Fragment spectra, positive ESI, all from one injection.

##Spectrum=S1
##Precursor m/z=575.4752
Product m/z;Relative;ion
575.4790;260;precursor
409.3782;161;C30H49+
408.3677;303;
407.3645;999;C30H47+
283.2384;106;C21H31+
257.2238;165;C19H29+
231.2087;198;C17H27+
229.1918;136;
217.1930;105;C16H25+
203.1770;131;C15H23+
191.1776;188;C14H23+
189.1622;106;C14H21+
187.1440;111;
178.1654;104;
177.1618;669;C13H21+
175.1471;457;C13H19+
163.1464;165;C12H19+
161.1308;189;C12H17+
151.1107;181;C10H15O+
149.1311;174;C11H17+
147.1150;113;C11H15+
137.1318;175;C10H17+
135.1148;130;C10H15+
123.1155;165;C9H15+
121.1003;115;C9H13+
109.1003;131;C8H13+
95.0845;119;C7H11+
81.0706;85;C6H9+
Best ion formula, uncertain: C40H63O2+. A better scan would help confirm this. (p = 0.71). RT = 18.4 min

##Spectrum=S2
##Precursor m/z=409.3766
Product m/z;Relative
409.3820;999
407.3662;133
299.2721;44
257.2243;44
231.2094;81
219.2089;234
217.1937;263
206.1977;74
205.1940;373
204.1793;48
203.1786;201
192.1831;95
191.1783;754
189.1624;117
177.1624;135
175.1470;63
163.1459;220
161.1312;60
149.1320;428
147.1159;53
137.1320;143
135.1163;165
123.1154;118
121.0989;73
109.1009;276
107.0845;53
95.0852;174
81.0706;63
Low-mass fragments fit 81.0706 C6H9+. Tentative formulas, best first: C25H49N2O2+, score 0.25. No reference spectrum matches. RT = 18.5 min

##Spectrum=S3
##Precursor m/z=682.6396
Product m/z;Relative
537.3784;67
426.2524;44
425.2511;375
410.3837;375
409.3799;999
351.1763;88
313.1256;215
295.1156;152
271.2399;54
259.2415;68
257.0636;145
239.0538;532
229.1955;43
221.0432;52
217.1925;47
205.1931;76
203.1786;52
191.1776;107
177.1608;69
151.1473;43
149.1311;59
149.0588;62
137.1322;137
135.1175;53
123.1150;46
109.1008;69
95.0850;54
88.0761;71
Low-mass fragments fit 135.1175 C10H15+, 88.0761 C4H10NO+. Formula: undetermined. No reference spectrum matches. RT = 18.4 min

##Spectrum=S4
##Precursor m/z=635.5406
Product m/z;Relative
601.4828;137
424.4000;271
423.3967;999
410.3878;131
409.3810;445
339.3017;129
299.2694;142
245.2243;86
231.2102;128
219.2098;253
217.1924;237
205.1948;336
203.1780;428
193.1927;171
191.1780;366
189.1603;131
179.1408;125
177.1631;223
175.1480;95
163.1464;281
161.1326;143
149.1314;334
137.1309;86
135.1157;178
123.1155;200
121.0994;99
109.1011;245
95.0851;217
Tentative formulas, best first: C43H71O3+, score 0.50. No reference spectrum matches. RT = 18.4 min

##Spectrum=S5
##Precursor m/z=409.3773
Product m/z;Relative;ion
409.3816;999;precursor
407.3675;87;
299.2704;45;C22H35+
231.2099;50;C17H27+
220.2118;44;
219.2093;277;C16H27+
217.1936;241;C16H25+
206.1967;64;
205.1939;404;C15H25+
204.1803;41;
203.1787;232;C15H23+
192.1812;115;
191.1782;723;C14H23+
189.1623;113;C14H21+
177.1627;87;C13H21+
163.1469;252;C12H19+
161.1306;66;C12H17+
150.1339;46;
149.1308;406;C11H17+
147.1160;54;C11H15+
137.1317;145;C10H17+
135.1161;168;C10H15+
123.1153;178;C9H15+
121.0996;133;C9H13+
109.1001;249;C8H13+
107.0848;68;C8H11+
95.0852;166;C7H11+
81.0706;47;C6H9+
The ion is C30H49+. A better scan would help confirm this. (p = 0.93). RT = 18.5 min

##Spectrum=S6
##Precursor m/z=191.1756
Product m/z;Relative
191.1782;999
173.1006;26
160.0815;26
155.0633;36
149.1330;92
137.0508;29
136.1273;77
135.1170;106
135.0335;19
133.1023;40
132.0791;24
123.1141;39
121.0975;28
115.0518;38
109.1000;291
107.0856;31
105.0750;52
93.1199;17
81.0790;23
Losses from the precursor: C5H8 to 123.1141. Formula: undetermined. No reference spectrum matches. RT = 18.6 min

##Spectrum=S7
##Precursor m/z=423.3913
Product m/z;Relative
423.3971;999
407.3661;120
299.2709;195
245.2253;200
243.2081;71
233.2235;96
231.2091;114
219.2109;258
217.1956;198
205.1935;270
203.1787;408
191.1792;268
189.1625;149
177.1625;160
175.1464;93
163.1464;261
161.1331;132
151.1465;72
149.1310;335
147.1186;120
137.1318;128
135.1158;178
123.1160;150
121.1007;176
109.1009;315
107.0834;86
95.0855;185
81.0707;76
Low-mass fragments fit 81.0707 C6H9+. Tentative formulas, best first: C26H51N2O2+, score 0.12. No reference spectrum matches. RT = 18.6 min

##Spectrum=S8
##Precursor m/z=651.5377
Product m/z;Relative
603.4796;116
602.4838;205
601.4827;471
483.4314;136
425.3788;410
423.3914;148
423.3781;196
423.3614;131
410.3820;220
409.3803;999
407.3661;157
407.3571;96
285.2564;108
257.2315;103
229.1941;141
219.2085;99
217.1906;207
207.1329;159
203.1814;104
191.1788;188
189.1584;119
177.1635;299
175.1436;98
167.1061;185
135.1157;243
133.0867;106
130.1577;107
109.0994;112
Best ion formula, uncertain: C39H72NO6+. The selected precursor is its M+1 isotope peak. (p = 0.53). RT = 18.4 min

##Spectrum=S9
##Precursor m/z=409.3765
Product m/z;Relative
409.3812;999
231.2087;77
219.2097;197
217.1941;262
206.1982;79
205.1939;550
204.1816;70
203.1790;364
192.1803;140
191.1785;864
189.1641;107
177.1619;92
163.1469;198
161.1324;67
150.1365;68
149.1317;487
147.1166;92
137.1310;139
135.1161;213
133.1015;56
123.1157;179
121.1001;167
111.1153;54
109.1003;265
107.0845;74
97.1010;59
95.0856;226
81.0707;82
Possibly a dimer of the ion at 205.1939. Low-mass fragments fit 111.1153 C8H15+, 97.1010 C7H13+, 81.0707 C6H9+. Tentative formulas, best first: C25H49N2O2+, score 0.19. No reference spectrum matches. RT = 18.5 min

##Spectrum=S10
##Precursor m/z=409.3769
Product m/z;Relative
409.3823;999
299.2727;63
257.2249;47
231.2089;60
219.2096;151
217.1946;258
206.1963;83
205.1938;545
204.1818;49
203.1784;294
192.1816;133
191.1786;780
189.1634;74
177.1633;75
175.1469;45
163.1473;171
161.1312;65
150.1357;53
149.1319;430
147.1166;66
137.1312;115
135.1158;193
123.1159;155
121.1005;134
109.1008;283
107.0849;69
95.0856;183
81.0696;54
Possibly a dimer of the ion at 205.1938. Tentative formulas, best first: C25H49N2O2+, score 0.22. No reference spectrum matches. RT = 18.6 min

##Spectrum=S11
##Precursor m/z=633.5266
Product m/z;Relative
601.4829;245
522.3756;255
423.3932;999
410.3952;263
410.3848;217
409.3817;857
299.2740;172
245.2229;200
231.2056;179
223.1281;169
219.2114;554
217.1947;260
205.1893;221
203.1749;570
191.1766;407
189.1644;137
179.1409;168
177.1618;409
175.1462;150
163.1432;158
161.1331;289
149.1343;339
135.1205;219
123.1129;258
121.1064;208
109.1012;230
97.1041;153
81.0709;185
Low-mass fragments fit 81.0709 C6H9+. Formula: undetermined. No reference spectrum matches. RT = 18.5 min

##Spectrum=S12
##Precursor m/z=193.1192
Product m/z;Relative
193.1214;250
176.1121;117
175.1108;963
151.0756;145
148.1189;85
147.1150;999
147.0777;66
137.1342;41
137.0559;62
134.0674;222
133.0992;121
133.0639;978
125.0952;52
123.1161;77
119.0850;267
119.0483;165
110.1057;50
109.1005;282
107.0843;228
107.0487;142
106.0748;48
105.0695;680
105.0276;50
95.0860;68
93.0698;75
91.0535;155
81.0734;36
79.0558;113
Losses from the precursor: CH2O2 to 147.1150, C2H4O2 to 133.0992. Low-mass fragments fit 95.0860 C7H11+. Tentative formulas, best first: C10H18NaO2+, score 0.18. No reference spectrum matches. RT = 18.4 min

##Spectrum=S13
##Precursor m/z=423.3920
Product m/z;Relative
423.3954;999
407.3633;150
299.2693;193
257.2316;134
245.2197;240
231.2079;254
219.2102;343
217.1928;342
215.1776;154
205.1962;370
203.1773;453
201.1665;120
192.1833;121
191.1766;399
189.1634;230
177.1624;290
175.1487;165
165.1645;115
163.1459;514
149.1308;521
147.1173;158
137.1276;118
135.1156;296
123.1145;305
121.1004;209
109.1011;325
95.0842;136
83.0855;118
Low-mass fragments fit 165.1645 C12H21+, 83.0855 C6H11+. Tentative formulas, best first: C26H51N2O2+, score 0.18. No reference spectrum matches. RT = 18.5 min

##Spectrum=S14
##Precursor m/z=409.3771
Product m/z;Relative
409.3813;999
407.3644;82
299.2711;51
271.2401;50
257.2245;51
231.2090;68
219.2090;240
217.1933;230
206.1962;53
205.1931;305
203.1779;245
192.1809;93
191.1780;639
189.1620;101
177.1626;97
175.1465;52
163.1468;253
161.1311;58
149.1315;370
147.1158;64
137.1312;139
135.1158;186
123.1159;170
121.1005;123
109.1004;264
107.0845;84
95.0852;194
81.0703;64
Low-mass fragments fit 81.0703 C6H9+. Tentative formulas, best first: C25H49N2O2+, score 0.50. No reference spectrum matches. RT = 18.4 min

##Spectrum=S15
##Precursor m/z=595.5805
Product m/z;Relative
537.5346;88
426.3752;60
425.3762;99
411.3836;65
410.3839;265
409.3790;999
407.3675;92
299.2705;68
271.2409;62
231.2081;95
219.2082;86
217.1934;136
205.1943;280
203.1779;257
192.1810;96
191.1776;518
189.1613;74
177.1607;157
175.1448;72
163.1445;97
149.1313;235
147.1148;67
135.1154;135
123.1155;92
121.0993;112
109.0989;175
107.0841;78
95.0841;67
Tentative formulas, best first: C42H75O+, score 0.35. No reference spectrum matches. RT = 18.4 min

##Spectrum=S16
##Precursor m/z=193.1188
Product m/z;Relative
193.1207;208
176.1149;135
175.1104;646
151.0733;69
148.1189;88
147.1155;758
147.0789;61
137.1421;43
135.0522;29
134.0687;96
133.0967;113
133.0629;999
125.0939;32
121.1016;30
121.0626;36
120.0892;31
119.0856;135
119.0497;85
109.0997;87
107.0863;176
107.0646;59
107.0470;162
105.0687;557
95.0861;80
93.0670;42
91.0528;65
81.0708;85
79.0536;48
Losses from the precursor: C2H4O2 to 133.0967. Low-mass fragments fit 95.0861 C7H11+, 81.0708 C6H9+. Tentative formulas, best first: C10H18NaO2+, score 0.08. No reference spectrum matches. RT = 18.4 min

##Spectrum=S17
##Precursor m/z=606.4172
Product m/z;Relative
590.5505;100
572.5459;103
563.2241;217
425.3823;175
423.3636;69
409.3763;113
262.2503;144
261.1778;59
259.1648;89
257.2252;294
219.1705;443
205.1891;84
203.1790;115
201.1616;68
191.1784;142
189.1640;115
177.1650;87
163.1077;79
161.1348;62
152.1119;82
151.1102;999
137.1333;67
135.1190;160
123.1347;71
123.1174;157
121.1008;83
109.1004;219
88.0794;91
Low-mass fragments fit 137.1333 C10H17+, 123.1174 C9H15+. Formula: undetermined. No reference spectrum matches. RT = 18.6 min

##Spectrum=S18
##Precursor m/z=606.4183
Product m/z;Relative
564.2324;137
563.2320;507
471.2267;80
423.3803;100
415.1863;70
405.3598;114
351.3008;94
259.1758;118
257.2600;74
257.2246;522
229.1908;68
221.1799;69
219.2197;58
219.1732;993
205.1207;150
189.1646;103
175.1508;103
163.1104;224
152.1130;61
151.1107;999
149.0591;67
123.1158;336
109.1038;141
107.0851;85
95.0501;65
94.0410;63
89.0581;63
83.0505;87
Low-mass fragments fit 89.0581 C4H9O2+, 83.0505 C5H7O+. Tentative formulas, best first: C38H56NO5+, score 0.20. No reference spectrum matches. RT = 18.5 min

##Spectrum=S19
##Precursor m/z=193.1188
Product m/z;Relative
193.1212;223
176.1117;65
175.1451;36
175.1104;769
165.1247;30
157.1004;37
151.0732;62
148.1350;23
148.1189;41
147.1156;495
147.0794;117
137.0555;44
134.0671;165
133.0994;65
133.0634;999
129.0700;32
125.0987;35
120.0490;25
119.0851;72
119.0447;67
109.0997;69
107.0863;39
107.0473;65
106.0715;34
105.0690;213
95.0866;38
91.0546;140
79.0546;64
Tentative formulas, best first: C10H18NaO2+, score 0.13. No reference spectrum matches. RT = 18.4 min

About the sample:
Sample origin: Euphorbia lathyris
Mass spectrometer: Maxis II q-TOF
Preparation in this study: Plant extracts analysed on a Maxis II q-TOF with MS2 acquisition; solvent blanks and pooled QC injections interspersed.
Material: stem
Project: Various plant parts
Repository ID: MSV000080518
